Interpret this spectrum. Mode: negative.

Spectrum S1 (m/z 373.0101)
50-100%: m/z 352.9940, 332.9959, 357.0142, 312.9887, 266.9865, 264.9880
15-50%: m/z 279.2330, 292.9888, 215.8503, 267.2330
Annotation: Unassigned. The spectrum may be mixed. It comes off at 390 s. CE 40.

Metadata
Species: Triticum aestivum
Instrument: Thermo Q Exactive HF-X Orbitrap
Extract: 80% methanol
Method: negative polarity, C18
Material: grain
Strain: Zhengmai 7698
Run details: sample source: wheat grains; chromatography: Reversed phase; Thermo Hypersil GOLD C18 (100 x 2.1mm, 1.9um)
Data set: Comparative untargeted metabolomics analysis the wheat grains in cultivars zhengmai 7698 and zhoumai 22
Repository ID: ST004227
